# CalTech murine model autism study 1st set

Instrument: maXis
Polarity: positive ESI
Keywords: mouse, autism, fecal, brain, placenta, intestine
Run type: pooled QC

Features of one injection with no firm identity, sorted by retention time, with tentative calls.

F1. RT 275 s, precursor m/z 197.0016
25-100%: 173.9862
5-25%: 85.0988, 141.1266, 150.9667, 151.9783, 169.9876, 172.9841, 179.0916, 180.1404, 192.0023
Tentative composition C7H5N2O3S+. A better scan would help confirm this. Much of the strong signal is not assigned to this ion.

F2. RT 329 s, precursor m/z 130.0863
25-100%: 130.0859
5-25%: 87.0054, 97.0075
Composition C6H12NO2+; not identified further. A better scan would help confirm this.

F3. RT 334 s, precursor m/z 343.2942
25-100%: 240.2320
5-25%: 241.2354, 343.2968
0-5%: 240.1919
Tentative composition C19H39N2O3+. A better scan would help confirm this. Confidence 0.87.
Assigned peaks: 343.2968 = C19H39N2O3+ (precursor); 240.2320 = C15H30NO+ (C4H9NO2 lost)

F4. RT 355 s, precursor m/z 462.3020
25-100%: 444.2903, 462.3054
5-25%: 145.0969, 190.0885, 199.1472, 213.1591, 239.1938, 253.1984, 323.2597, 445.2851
Mass differences fit H2O to 444.2903. No confident formula. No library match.

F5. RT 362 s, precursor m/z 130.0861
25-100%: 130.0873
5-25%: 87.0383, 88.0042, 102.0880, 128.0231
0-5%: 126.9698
Composition C6H12NO2+; not identified further.

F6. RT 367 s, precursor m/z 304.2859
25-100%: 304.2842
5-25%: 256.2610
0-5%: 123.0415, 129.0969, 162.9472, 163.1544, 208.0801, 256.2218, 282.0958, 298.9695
Tentative composition C17H38NO3+. A better scan would help confirm this.

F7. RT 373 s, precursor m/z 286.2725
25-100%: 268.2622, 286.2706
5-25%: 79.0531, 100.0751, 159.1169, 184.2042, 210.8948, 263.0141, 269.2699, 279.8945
Mass differences fit H2O to 268.2622. Formula candidates: C17H36NO2+ (35% of fragment height). The first would be C17H35NO2 as [M+H]+. Assuming C17H36NO2+: fragments: 268.2622 C17H34NO+, 100.0751 C5H10NO+, 79.0531 C6H7+. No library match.

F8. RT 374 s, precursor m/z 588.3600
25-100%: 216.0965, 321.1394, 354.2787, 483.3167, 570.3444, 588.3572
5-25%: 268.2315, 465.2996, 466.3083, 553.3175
C27H50N5O9+; most likely C27H49N5O9 as [M+H]+. No structure assigned. A better scan would help confirm this. Confidence 0.74.
Assigned peaks: 588.3572 = C27H50N5O9+ (precursor); 483.3167 = C24H43N4O6+ (C3H7NO3 lost); 354.2787 = C24H36NO+; 216.0965 = C8H14N3O4+

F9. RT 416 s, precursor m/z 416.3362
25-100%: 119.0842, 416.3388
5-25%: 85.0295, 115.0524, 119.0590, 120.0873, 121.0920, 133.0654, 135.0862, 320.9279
No confident formula. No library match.

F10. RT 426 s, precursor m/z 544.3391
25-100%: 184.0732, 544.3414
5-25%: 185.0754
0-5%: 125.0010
C28H51NO7P+; most likely C28H50NO7P as [M+H]+. No structure assigned. A better scan would help confirm this. Confidence 0.82.
Assigned peaks: 544.3414 = C28H51NO7P+ (precursor); 184.0732 = C5H15NO4P+

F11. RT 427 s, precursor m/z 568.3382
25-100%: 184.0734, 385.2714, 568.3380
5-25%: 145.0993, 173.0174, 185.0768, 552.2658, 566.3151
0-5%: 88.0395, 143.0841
C30H51NO7P+; most likely C30H50NO7P as [M+H]+. No structure assigned. Confidence 0.83.
Assigned peaks: 568.3380 = C30H51NO7P+ (precursor); 184.0734 = C5H15NO4P+; 88.0395 = C3H6NO2+

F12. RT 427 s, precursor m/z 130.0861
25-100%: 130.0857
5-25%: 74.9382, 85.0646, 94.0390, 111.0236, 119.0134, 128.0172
Tentative composition C6H12NO2+.

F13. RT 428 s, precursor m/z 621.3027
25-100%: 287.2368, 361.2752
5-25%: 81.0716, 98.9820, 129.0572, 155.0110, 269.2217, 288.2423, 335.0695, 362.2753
Probably LPI 20:4, C29H49O12P, as [M+H]+. Confidence 0.74.
Assigned peaks: 361.2752 = C23H37O3+; 287.2368 = C20H31O+; 155.0110 = C3H8O5P+

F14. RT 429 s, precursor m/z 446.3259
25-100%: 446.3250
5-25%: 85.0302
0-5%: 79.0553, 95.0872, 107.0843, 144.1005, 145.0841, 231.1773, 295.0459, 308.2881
Composition C27H44NO4+; not identified further.

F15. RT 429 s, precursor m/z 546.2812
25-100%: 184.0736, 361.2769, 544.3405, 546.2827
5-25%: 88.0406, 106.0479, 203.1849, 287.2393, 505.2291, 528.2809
Tentatively the lipid LPS 20:4 (C26H44NO9P, [M+H]+).
